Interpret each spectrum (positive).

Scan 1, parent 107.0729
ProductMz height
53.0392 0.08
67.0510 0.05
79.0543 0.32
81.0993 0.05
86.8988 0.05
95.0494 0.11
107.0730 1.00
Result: Fragments with one fitting formula: 79.0543 C6H7+, 53.0392 C4H5+. No formula scored well. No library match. Retention 10.9 min.

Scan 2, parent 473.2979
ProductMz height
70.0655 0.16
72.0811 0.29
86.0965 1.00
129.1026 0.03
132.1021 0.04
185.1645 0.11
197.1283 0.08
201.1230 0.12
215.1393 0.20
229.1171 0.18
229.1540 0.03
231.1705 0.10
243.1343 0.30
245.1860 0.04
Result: Best ion formula, uncertain: C22H41N4O7+. Retention 3.1 min.
Fragment ions: 245.1860: C12H25N2O3+; 243.1343: C11H19N2O4+; 231.1705: C11H23N2O3+; 215.1393: C10H19N2O3+; 201.1230: C9H17N2O3+; 197.1283: C10H17N2O2+; 185.1645: C10H21N2O+; 132.1021: C6H14NO2+; 86.0965: C5H12N+; 72.0811: C4H10N+; 70.0655: C4H8N+

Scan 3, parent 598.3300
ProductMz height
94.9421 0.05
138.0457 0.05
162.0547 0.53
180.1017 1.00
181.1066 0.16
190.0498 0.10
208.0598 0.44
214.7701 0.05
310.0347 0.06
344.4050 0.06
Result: Ranked ion formulas (unconfirmed): C34H49NO6P+, score 0.10. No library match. Retention 5.2 min.

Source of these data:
Organism: Rattus
MS platform: Q Exactive
Preparation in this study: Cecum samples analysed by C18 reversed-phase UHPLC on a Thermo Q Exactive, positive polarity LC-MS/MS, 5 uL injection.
Material: cecum
Method: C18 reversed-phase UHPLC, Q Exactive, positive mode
Project: SEED - Rat Cecum
